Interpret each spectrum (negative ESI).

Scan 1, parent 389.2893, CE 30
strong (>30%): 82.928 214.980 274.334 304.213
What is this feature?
Tentative composition C21H41O6-. A better scan would help confirm this. Much of the strong signal is not assigned to this ion. Retention time: 151 s.

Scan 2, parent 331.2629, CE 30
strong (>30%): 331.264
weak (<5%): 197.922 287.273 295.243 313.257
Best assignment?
Tentative composition C22H35O2-. Retention time: 152 s.

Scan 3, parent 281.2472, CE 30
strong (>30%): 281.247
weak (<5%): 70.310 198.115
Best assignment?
The ion is C18H33O2-. May be an in-source fragment. Retention time: 152 s.

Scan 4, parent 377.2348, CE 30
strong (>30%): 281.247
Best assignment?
Tentative composition C19H37O5S-. A better scan would help confirm this. Confidence 0.77. Retention time: 152 s.
Chance of each structure for C19H38O5S [M-H]-: 1-methoxy-1-oxooctadecane-2-sulfonic acid, CCCCCCCCCCCCCCCCC(C(=O)OC)S(=O)(=O)O: 15% | 18-methoxy-18-oxooctadecane-9-sulfonic acid, CCCCCCCCC(CCCCCCCCC(=O)OC)S(=O)(=O)O: 4% | none of these: 81%
Peaks: m/z 281.247 C18H33O2-

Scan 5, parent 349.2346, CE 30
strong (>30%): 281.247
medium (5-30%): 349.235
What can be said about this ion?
Likely formula C19H36O4 ([M+Na-2H]-, ion C19H34NaO4-). This ion alone may not settle the call. Confidence 0.71. Retention time: 153 s.
Peaks: m/z 281.247 C18H33O2- | m/z 349.235 C19H34NaO4- (precursor)

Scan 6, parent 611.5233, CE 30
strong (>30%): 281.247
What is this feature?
Tentative composition C37H71O6-. Retention time: 153 s.
Peaks: m/z 281.247 C18H33O2-

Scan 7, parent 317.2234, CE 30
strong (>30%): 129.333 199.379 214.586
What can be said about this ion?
Tentative composition C18H34ClO2-. This ion alone may not settle the call. Much of the strong signal is not assigned to this ion. Retention time: 153 s.

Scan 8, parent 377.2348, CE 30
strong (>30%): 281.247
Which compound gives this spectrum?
Tentative composition C19H37O5S-. A better scan would help confirm this. Confidence 0.77. Retention time: 155 s.
Chance of each structure for C19H38O5S [M-H]-: 1-methoxy-1-oxooctadecane-2-sulfonic acid, CCCCCCCCCCCCCCCCC(C(=O)OC)S(=O)(=O)O: 15% | 18-methoxy-18-oxooctadecane-9-sulfonic acid, CCCCCCCCC(CCCCCCCCC(=O)OC)S(=O)(=O)O: 4% | none of these: 81%
Peaks: m/z 281.247 C18H33O2-

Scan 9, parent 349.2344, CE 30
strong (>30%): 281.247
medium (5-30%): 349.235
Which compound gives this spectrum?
Likely formula C19H36O4 ([M+Na-2H]-, ion C19H34NaO4-). This ion alone may not settle the call. Confidence 0.71. Retention time: 155 s.
Peaks: m/z 281.247 C18H33O2- | m/z 349.235 C19H34NaO4- (precursor)

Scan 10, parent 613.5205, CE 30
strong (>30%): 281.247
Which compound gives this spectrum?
Tentative composition C37H71O6-. Retention time: 155 s.

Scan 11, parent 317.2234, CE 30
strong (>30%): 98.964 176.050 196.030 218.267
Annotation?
Tentative composition C18H34ClO2-. This ion alone may not settle the call. Much of the strong signal is not assigned to this ion. Retention time: 156 s.

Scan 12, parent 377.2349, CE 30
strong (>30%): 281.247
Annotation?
Tentative composition C19H37O5S-. A better scan would help confirm this. Confidence 0.77. Retention time: 157 s.
Chance of each structure for C19H38O5S [M-H]-: 1-methoxy-1-oxooctadecane-2-sulfonic acid, CCCCCCCCCCCCCCCCC(C(=O)OC)S(=O)(=O)O: 15% | 18-methoxy-18-oxooctadecane-9-sulfonic acid, CCCCCCCCC(CCCCCCCCC(=O)OC)S(=O)(=O)O: 4% | none of these: 81%
Peaks: m/z 281.247 C18H33O2-

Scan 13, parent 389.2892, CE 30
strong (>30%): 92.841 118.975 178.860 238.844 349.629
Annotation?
Tentative composition C21H41O6-. A better scan would help confirm this. Much of the strong signal is not assigned to this ion. Retention time: 158 s.

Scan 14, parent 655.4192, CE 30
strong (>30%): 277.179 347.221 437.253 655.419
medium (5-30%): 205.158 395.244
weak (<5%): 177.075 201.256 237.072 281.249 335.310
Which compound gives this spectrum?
Tentatively CC(C)(C)c1cc(CCC(=O)OCC(CO)(CO)COC(=O)CCc2cc(C(C)(C)C)c(O)c(C(C)(C)C)c2)cc(C(C)(C)C)c1O (C39H60O8, [M-H]-). Likely class: Benzene and substituted derivatives. Confidence 0.64. Retention time: 159 s.
Chance of each structure for C39H60O8 [M-H]-: CC(C)(C)c1cc(CCC(=O)OCC(CO)(CO)COC(=O)CCc2cc(C(C)(C)C)c(O)c(C(C)(C)C)c2)cc(C(C)(C)C)c1O: 64% | none of these: 36%
Peaks: m/z 177.075 C7H13O5- | m/z 205.158 C14H21O- | m/z 277.179 C17H25O3- | m/z 347.221 C21H31O4- | m/z 437.253 C24H37O7- | m/z 655.419 C39H59O8- (precursor)

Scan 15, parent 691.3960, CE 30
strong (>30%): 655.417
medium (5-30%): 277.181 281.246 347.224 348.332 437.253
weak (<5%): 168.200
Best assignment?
Likely formula C39H60O8 ([M+Cl]-, ion C39H60ClO8-). Confidence 0.84. Retention time: 159 s.
Chance of each structure for C39H60O8 [M+Cl]-: CC(C)(C)c1cc(CCC(=O)OCC(CO)(CO)COC(=O)CCc2cc(C(C)(C)C)c(O)c(C(C)(C)C)c2)cc(C(C)(C)C)c1O: 50% | CC(C)(C)c1cc(CCC(=O)OCOCCCOCOC(=O)CCc2cc(C(C)(C)C)c(O)c(C(C)(C)C)c2)cc(C(C)(C)C)c1O: 3% | CC(COCOC(=O)CCc1cc(C(C)(C)C)c(O)c(C(C)(C)C)c1)OCOC(=O)CCc1cc(C(C)(C)C)c(O)c(C(C)(C)C)c1: 3% | none of these: 44%
Peaks: m/z 281.246 C18H33O2- | m/z 437.253 C24H37O7- | m/z 655.417 C39H59O8-

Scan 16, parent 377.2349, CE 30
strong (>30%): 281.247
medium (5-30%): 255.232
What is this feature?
Tentative composition C19H37O5S-. A better scan would help confirm this. Confidence 0.77. Retention time: 160 s.
Chance of each structure for C19H38O5S [M-H]-: 1-methoxy-1-oxooctadecane-2-sulfonic acid, CCCCCCCCCCCCCCCCC(C(=O)OC)S(=O)(=O)O: 15% | 18-methoxy-18-oxooctadecane-9-sulfonic acid, CCCCCCCCC(CCCCCCCCC(=O)OC)S(=O)(=O)O: 4% | none of these: 81%
Peaks: m/z 255.232 C16H31O2- | m/z 281.247 C18H33O2-

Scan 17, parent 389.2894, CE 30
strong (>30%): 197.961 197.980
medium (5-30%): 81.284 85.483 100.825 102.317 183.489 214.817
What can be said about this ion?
Tentative composition C21H41O6-. A better scan would help confirm this. Much of the strong signal is not assigned to this ion. Retention time: 160 s.

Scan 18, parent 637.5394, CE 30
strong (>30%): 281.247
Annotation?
The ion is C39H73O6-. A better scan would help confirm this. Confidence 0.95. Retention time: 161 s.
Peaks: m/z 281.247 C18H33O2-

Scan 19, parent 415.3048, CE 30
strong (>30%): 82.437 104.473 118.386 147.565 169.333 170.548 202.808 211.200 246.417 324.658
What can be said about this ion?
Tentative composition C23H43O6-. Much of the strong signal is not assigned to this ion. Retention time: 162 s.

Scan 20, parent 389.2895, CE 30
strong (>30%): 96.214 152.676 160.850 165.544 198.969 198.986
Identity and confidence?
Tentative composition C21H41O6-. A better scan would help confirm this. Much of the strong signal is not assigned to this ion. Retention time: 163 s.

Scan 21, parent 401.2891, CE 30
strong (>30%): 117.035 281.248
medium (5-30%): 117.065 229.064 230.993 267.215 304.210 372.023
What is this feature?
Tentatively the lipid MG 18:1 (C21H40O4, [M+HCOO]-). Confidence 0.66. Retention time: 163 s.
Peaks: m/z 117.035 C8H5O- | m/z 281.248 C18H33O2-

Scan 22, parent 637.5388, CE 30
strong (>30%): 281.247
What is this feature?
The ion is C39H73O6-. Confidence 0.95. Retention time: 163 s.
Peaks: m/z 281.247 C18H33O2-

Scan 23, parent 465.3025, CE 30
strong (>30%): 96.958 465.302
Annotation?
The ion is C27H45O4S-. A better scan would help confirm this. Retention time: 164 s.

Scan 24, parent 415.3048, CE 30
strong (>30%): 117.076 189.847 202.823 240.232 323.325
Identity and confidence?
Tentative composition C23H43O6-. Much of the strong signal is not assigned to this ion. Retention time: 164 s.

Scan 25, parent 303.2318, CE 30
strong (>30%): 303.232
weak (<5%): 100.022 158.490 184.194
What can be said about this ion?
Tentative composition C20H31O2-. May be an in-source fragment. Retention time: 165 s.

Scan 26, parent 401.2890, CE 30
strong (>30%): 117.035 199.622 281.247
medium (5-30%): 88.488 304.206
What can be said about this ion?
The ion is C22H41O6-. A better scan would help confirm this. Confidence 0.90. Retention time: 166 s.
Peaks: m/z 117.035 C8H5O- | m/z 281.247 C18H33O2-

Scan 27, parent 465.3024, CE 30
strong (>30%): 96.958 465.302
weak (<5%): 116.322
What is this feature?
The ion is C27H45O4S-. A better scan would help confirm this. Retention time: 166 s.

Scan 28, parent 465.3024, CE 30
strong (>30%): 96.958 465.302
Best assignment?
The ion is C27H45O4S-. A better scan would help confirm this. Retention time: 168 s.

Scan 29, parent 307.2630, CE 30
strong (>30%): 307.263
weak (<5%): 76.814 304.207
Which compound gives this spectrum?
Tentative composition C20H35O2-. A better scan would help confirm this. Retention time: 169 s.

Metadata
MS platform: Thermo Q Exactive Plus Orbitrap
Preparation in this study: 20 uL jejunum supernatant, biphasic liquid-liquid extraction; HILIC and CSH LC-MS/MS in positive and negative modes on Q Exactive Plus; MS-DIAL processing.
Run details: run type: pooled QC; method: CSH, negative mode; material: Jejunum
Project: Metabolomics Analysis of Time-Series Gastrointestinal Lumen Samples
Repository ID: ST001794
